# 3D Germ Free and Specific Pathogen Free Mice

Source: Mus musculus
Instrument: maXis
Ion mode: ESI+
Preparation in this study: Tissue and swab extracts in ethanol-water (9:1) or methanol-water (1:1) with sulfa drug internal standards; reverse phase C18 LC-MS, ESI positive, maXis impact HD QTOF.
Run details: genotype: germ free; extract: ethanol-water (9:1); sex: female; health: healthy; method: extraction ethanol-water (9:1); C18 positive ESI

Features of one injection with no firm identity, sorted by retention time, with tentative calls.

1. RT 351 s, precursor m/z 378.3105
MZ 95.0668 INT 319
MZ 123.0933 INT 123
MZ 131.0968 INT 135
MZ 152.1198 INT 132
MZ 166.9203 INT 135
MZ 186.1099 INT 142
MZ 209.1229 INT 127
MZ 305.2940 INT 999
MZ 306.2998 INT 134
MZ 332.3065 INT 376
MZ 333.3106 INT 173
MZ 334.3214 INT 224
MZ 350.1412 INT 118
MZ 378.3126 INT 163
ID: Mass differences fit CO2 to 334.3214, CH2O2 to 332.3065.

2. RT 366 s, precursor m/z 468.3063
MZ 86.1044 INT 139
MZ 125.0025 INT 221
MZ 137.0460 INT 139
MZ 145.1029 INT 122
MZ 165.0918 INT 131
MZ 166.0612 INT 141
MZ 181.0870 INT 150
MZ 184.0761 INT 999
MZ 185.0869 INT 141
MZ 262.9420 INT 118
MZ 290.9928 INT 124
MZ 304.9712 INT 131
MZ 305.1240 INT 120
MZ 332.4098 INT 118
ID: Ion formula probably C22H47NO7P+.

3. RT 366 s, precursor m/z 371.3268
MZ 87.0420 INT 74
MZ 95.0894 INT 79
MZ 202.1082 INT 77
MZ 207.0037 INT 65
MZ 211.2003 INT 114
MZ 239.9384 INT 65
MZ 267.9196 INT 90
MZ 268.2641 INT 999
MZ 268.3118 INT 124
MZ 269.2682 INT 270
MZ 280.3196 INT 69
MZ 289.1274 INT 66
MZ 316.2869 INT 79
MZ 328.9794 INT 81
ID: Ion formula probably C21H43N2O3+.
Peaks:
- 268.2641 = C17H34NO+

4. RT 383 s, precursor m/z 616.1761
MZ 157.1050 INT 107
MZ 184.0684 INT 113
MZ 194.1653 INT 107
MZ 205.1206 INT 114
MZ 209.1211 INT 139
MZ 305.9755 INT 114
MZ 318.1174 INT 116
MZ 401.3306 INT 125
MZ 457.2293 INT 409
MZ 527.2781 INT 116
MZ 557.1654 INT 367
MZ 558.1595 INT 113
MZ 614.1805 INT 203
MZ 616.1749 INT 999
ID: Unassigned.

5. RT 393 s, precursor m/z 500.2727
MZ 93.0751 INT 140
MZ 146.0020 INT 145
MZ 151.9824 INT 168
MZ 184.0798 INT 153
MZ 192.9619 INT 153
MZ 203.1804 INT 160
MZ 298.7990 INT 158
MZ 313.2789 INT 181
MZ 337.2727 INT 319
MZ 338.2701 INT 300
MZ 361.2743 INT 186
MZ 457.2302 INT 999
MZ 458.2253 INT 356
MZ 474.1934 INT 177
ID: The ion is C23H44NNaO7P+. This scan alone may not settle the call.

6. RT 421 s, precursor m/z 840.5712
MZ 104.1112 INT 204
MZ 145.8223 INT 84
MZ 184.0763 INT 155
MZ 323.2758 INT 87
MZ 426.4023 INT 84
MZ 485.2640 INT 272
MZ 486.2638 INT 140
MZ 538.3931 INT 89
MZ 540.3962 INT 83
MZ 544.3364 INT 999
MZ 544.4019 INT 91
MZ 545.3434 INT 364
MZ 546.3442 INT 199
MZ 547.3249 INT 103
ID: Ion formula probably C46H83NO10P+.
Peaks:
- 184.0763 = C12H10NO+
- 485.2640 = C25H42O7P+
- 486.2638 = C24H41NO7P+
- 544.4019 = C33H54NO5+
- 545.3434 = C25H54O10P+
- 546.3442 = C31H48NO7+

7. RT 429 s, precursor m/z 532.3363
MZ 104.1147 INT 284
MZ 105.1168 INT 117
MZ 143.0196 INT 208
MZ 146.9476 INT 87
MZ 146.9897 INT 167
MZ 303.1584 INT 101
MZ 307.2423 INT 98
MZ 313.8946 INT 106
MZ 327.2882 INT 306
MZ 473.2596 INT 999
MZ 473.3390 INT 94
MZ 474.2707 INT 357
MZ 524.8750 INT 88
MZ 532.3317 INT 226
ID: Ion formula probably C25H52NNaO7P+.

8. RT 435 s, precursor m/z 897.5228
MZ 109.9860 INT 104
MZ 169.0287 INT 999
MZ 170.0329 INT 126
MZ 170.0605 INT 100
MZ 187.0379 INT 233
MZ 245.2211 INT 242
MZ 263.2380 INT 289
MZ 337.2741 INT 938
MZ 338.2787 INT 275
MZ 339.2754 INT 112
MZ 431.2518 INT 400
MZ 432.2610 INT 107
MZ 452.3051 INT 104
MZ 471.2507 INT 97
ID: Ion formula probably C44H83O14P2+. Another ion of the same compound would help confirm this.
Peaks:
- 187.0379 = C11H7O3+
- 263.2380 = C18H31O+
- 337.2741 = C21H37O3+

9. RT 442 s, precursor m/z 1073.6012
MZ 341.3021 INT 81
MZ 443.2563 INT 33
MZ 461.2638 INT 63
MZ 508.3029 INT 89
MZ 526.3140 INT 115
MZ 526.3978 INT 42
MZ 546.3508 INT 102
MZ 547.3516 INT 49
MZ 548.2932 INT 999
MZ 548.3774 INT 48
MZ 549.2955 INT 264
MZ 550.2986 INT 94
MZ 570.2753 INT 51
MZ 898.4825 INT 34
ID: Ion formula probably C48H96N2NaO18P2+. Much of the strong signal is not assigned to this ion.

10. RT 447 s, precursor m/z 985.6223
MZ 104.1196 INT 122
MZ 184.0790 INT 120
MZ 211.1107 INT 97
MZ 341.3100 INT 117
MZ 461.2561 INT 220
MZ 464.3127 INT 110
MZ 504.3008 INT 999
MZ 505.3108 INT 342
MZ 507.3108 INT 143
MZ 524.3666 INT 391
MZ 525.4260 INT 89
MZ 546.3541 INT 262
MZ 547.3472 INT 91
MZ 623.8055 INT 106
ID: Ion formula probably C46H96N2NaO14P2+. This scan alone may not settle the call.

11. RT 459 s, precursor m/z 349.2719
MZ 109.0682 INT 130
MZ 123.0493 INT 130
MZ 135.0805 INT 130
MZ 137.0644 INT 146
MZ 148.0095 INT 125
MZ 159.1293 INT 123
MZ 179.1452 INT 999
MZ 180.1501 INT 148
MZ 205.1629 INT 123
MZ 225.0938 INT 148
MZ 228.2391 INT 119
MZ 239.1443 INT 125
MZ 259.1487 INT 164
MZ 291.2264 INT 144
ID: The ion is C22H37O3+. This scan alone may not settle the call. Much of the strong signal is not assigned to this ion.

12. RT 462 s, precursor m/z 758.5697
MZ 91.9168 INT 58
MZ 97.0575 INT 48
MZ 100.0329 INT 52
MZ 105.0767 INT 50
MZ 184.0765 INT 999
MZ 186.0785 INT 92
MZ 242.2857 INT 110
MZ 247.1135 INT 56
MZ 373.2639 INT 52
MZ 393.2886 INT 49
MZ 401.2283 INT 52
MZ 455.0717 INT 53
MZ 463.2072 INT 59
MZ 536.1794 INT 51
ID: Ion C42H81NO8P+, likely [M+H]+ of C42H80NO8P; structure open. Class: Glycerophospholipids.
Peaks:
- 184.0765 = C12H10NO+
- 242.2857 = C16H36N+

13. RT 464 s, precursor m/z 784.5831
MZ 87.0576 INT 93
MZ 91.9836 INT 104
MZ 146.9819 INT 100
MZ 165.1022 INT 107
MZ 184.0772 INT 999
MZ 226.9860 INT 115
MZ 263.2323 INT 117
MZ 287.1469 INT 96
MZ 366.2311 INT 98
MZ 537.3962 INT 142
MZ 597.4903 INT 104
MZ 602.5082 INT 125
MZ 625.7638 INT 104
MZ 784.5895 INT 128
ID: Ion formula probably C44H83NO8P+.

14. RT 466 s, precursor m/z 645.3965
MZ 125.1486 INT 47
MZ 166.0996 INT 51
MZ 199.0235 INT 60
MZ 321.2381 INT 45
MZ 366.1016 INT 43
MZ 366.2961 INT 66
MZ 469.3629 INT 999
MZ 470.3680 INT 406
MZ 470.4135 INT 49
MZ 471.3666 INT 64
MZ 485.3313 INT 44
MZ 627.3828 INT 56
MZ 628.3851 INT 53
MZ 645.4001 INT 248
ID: Ion C35H58NaO9+, likely [M+Na]+ of C35H58O9; structure open.
Peaks:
- 199.0235 = C8H7O6+
- 321.2381 = C18H34NaO3+
- 469.3629 = C29H50NaO3+
- 627.3828 = C35H56NaO8+ (loss of H2O)
- 645.4001 = C35H58NaO9+ (precursor)

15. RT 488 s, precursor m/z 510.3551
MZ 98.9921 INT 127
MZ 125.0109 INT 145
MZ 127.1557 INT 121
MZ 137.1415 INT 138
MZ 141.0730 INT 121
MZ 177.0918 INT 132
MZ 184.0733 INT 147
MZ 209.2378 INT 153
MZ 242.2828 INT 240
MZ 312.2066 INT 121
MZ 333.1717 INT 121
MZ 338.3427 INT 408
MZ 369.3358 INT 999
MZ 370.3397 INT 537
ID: The ion is C25H53NO7P+.

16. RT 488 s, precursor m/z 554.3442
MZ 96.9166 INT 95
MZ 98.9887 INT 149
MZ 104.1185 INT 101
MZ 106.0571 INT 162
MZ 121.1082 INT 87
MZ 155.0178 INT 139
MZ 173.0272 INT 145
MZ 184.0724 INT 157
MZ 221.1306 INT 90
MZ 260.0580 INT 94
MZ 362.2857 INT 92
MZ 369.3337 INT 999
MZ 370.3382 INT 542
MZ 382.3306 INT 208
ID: Ion formula probably C26H53NO9P+.

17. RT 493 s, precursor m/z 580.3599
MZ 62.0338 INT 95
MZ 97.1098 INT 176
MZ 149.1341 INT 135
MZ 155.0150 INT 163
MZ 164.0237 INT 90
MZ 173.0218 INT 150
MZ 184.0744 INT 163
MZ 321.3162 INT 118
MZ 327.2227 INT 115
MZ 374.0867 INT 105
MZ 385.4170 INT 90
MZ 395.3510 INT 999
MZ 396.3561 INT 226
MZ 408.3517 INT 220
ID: A weak lead: LPS 22:1, C28H54NO9P, [M+H]+.
Peaks:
- 173.0218 = C3H10O6P+
- 184.0744 = C5H15NO4P+
- 321.3162 = C22H41O+
- 395.3510 = C25H47O3+

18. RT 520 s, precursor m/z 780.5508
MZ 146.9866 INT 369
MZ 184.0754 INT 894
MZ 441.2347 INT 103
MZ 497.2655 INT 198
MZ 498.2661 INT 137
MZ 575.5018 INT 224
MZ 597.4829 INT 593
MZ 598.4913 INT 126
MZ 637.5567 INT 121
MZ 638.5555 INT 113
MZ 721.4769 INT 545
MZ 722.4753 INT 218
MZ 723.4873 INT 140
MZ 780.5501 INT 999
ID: Ion formula probably C42H80NNaO8P+. Class: Glycerophospholipids.
Peaks:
- 184.0754 = C12H10NO+
- 497.2655 = C24H43NaO7P+
- 598.4913 = C33H70NNaO4P+
- 721.4769 = C39H71NaO8P+ (loss of C3H9N)
- 722.4753 = C38H70NNaO8P+ (loss of C4H10)
- 780.5501 = C42H80NNaO8P+ (precursor)

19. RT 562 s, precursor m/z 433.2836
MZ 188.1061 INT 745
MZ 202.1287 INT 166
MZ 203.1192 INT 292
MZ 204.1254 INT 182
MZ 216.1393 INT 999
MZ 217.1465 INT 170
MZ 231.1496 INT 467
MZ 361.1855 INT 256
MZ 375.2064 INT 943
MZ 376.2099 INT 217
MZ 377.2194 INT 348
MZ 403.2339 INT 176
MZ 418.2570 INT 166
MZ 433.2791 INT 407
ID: Ion formula probably C28H37N2O2+.
Peaks:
- 188.1061 = C12H14NO+
- 204.1254 = C12H16N2O+•
- 216.1393 = C14H18NO+
- 217.1465 = C14H19NO+•
- 231.1496 = C14H19N2O+
- 375.2064 = C24H27N2O2+ (loss of C4H10)
Possible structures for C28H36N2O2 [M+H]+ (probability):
- CCOc1ccc2c(c1)C(C)=CC(C)(C)N2c1cc(OCC)cc2c1NC(C)(C)C=C2C, p=38%
- not listed, p=62%

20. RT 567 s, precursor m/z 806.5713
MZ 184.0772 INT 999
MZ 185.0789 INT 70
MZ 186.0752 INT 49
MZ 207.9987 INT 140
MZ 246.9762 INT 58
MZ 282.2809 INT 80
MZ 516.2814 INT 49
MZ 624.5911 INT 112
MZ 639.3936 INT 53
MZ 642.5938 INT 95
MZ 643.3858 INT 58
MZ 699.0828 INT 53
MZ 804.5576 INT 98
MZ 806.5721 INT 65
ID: Ion formula probably C46H81NO8P+.

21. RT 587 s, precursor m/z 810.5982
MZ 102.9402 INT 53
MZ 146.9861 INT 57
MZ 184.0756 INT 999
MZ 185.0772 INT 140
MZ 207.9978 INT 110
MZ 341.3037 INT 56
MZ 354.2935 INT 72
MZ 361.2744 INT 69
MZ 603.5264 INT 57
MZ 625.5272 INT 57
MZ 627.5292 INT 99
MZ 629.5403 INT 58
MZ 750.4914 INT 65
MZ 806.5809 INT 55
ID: Probably PC 38:4, C46H84NO8P, as [M+H]+.
Peaks:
- 184.0756 = C12H10NO+
- 341.3037 = C21H41O3+
- 361.2744 = C23H37O3+

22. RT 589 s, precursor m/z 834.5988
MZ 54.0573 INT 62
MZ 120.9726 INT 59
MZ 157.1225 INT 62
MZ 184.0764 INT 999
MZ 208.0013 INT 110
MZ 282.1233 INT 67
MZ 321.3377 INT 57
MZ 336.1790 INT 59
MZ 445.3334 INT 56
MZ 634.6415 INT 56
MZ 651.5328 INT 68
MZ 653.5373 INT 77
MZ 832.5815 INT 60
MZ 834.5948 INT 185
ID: Ion C48H85NO8P+, likely [M+H]+ of C48H84NO8P; structure open. Class: Glycerophospholipids.
Peaks:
- 157.1225 = C9H17O2+
- 184.0764 = C12H10NO+
- 208.0013 = C5H7NO6P+
- 336.1790 = C18H26NO5+
- 834.5948 = C48H85NO8P+ (precursor)

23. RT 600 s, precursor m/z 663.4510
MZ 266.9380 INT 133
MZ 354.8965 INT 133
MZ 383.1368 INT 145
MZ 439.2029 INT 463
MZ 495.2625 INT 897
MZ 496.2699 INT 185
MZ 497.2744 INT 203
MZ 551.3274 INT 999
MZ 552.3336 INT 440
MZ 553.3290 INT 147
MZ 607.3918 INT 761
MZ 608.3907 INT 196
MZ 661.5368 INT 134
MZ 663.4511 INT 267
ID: Likely Tris(2,4-di-tert-butylphenyl)phosphate, CC(C)(C)c1ccc(OP(=O)(Oc2ccc(C(C)(C)C)cc2C(C)(C)C)Oc2ccc(C(C)(C)C)cc2C(C)(C)C)c(C(C)(C)C)c1 or a close isomer (C42H63O4P, [M+H]+).

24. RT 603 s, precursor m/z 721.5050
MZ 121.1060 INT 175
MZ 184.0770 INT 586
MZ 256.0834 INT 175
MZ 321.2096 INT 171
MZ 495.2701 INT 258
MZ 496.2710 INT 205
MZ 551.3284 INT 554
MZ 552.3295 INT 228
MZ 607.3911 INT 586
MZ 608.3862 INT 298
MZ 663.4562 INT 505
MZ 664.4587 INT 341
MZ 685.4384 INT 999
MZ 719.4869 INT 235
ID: Ion formula probably C44H70N2O4P+. Another ion of the same compound would help confirm this.

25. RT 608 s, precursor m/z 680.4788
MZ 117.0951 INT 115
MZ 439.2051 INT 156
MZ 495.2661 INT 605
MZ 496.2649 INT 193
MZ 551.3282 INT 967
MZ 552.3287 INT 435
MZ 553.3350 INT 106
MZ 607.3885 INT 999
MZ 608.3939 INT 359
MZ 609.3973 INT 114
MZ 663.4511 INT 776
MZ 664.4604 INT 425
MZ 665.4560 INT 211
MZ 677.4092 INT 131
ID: [M+NH4]+ of C42H63O4P, probably Tris(2,4-di-tert-butylphenyl)phosphate, CC(C)(C)c1ccc(OP(=O)(Oc2ccc(C(C)(C)C)cc2C(C)(C)C)Oc2ccc(C(C)(C)C)cc2C(C)(C)C)c(C(C)(C)C)c1. Class: Organic phosphoric acids and derivatives.
Peaks:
- 439.2051 = C26H32O4P+
- 495.2661 = C30H40O4P+
- 551.3282 = C34H48O4P+
- 607.3885 = C38H56O4P+ (loss of C4H11N)
- 663.4511 = C42H64O4P+ (loss of NH3)
- 664.4604 = C42H65O4P+•
Possible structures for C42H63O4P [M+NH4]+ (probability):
- Tris(2,4-di-tert-butylphenyl)phosphate, CC(C)(C)c1ccc(OP(=O)(Oc2ccc(C(C)(C)C)cc2C(C)(C)C)Oc2ccc(C(C)(C)C)cc2C(C)(C)C)c(C(C)(C)C)c1, p=83%
- not listed, p=17%

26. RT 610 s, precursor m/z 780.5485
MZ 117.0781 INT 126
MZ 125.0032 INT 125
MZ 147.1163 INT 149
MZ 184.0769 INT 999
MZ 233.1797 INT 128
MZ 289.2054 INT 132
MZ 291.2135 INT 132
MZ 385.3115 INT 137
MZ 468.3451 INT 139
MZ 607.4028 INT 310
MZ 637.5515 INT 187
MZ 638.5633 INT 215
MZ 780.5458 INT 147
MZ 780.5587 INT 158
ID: Ion formula probably C44H79NO8P+. This scan alone may not settle the call.

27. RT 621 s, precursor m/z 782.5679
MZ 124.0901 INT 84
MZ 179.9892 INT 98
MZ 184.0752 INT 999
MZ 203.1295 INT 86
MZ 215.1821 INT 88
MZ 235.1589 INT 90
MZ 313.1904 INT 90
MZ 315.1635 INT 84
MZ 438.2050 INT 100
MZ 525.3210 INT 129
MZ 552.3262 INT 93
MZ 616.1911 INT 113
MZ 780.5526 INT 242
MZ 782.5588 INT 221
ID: Probably PC 36:4, C44H80NO8P, as [M+H]+.
Peaks:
- 184.0752 = C12H10NO+
- 525.3210 = C28H48NO6P+•

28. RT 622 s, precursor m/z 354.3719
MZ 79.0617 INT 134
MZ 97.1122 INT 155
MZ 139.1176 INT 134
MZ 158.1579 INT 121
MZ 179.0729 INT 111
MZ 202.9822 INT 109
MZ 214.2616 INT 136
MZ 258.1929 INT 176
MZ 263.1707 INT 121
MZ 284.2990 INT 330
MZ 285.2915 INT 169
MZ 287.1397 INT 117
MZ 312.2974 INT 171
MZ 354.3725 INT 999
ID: Ion formula probably C23H48NO+. This scan alone may not settle the call. Much of the strong signal is not assigned to this ion.

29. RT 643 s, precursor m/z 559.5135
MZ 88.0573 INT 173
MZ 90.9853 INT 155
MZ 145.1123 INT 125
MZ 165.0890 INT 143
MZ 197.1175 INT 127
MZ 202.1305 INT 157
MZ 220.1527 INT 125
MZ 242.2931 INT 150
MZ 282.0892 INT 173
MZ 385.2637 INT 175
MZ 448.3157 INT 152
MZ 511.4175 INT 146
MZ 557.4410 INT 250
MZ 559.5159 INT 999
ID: Ion formula probably C34H68N2NaO2+. Another ion of the same compound would help confirm this.
